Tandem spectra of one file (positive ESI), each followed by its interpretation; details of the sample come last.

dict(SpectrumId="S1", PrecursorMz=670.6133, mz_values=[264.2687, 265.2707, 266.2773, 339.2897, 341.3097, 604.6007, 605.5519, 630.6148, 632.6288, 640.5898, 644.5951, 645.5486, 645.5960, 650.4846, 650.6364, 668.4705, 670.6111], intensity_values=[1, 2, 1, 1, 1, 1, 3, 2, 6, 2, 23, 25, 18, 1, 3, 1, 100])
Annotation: Likely inorganic or metal-containing ion. Estimated probability 0.80. RT = 8.5 min

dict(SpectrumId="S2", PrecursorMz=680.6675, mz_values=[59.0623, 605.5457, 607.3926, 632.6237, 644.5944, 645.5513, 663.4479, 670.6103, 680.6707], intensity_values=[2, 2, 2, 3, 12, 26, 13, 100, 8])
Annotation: Likely inorganic or metal-containing ion. Estimated probability 0.80. RT = 8.5 min

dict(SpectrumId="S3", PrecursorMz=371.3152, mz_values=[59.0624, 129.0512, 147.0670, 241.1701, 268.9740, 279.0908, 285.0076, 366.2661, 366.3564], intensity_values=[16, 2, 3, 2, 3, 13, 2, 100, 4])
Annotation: Ion formula probably C22H43O4+. Some main peaks are unassigned, so the spectrum may be mixed. RT = 8.6 min

dict(SpectrumId="S4", PrecursorMz=1048.7767, mz_values=[124.9994, 184.0726, 738.5428, 948.7484, 1045.4304, 1048.7742], intensity_values=[1, 14, 1, 3, 5, 100], label=["", "C5H15NO4P+", "", "C63H98NO5+ (loss of CH9O3P)", "", "C64H107NO8P+ precursor"])
Annotation: Ion formula probably C64H107NO8P+. Estimated probability 0.52. RT = 8.6 min

dict(SpectrumId="S5", PrecursorMz=478.3903, mz_values=[88.1130, 395.2682, 412.2941, 449.3412, 478.3902], intensity_values=[100, 3, 5, 36, 31], label=["C5H14N+", "", "", "", "C29H52NO4+ precursor"])
Annotation: Ion formula probably C29H52NO4+. Class: Steroids and steroid derivatives. Estimated probability 0.89. RT = 8.6 min

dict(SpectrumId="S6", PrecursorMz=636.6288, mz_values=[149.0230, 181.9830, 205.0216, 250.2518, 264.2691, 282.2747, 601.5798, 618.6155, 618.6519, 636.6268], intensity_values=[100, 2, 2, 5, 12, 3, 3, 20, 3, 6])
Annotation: The ion is C41H82NO3+. RT = 8.7 min

dict(SpectrumId="S7", PrecursorMz=1074.7936, mz_values=[184.0726, 974.7619, 996.7444, 1032.8005, 1071.3596, 1074.7875], intensity_values=[10, 2, 2, 1, 3, 100], label=["C5H15NO4P+", "", "C60H103NO8P+ (loss of C6H6)", "", "", "C66H109NO8P+ precursor"])
Annotation: Ion formula probably C66H109NO8P+. This ion alone may not settle the call. Estimated probability 0.66. RT = 8.7 min

dict(SpectrumId="S8", PrecursorMz=1096.7745, mz_values=[184.0728, 913.7067, 1037.6998, 1076.7971, 1093.2695, 1096.7708], intensity_values=[1, 6, 10, 12, 1, 100], label=["", "", "C63H99NaO8P+ (loss of C3H9N)", "", "", "C66H108NNaO8P+ precursor"])
Annotation: Ion formula probably C66H108NNaO8P+. Class: Glycerophospholipids. Estimated probability 0.70. RT = 8.7 min

dict(SpectrumId="S9", PrecursorMz=492.4058, mz_values=[60.0831, 102.1278, 149.0235, 251.0487, 279.0933, 301.1407, 307.1049, 363.1693, 380.2242, 380.2776, 380.3228, 419.2371, 475.2989, 492.4046], intensity_values=[3, 100, 5, 2, 3, 30, 2, 6, 3, 26, 3, 3, 7, 41], label=["", "", "C8H5O3+", "", "", "", "", "", "", "C22H38NO4+ (loss of C8H16)", "", "", "", "C30H54NO4+ precursor"])
Annotation: Ion formula probably C30H54NO4+. The call may need more than this one scan. Estimated probability 0.66. RT = 8.8 min

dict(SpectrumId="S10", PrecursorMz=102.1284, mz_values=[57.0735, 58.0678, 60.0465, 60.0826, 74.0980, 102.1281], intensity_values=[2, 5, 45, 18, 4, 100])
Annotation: Ion formula probably C6H16N+. RT = 8.8 min

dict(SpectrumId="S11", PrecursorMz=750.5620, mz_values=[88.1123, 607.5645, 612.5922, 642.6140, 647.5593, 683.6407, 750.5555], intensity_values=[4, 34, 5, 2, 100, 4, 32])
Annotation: Formula candidates: C42H76N3O8+ 0.17. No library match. RT = 8.9 min

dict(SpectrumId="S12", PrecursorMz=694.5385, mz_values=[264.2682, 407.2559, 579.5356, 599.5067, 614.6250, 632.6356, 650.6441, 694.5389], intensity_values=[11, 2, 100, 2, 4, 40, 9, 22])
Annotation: The ion is C37H77NO8P+. RT = 8.9 min

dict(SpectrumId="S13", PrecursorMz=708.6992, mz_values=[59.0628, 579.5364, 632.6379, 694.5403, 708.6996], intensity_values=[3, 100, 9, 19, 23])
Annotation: Formula candidates: C49H90NO+ 0.35. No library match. RT = 8.9 min

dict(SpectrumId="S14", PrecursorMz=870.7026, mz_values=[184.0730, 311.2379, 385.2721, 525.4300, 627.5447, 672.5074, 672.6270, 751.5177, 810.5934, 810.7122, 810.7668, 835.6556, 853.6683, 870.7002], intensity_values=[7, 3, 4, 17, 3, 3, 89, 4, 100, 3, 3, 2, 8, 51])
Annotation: Ion formula probably C50H96NO10+. RT = 8.9 min

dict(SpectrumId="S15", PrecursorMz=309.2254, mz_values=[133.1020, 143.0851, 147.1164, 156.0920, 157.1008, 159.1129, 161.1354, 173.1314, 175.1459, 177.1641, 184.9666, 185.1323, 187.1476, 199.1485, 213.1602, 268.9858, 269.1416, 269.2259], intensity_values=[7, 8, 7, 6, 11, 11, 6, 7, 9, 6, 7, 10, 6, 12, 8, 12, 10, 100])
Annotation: Small ions: 147.1164 C11H15+, 133.1020 C10H13+. No confident formula. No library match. RT = 9.0 min

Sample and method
Run type: pooled QC
Study: Metabolomics Workbench ST000682 - GNPS - Retinal tissue knockout to study efflux of cholesterol (AGCA1/G1 double KO - TY and LysM cre) - part II
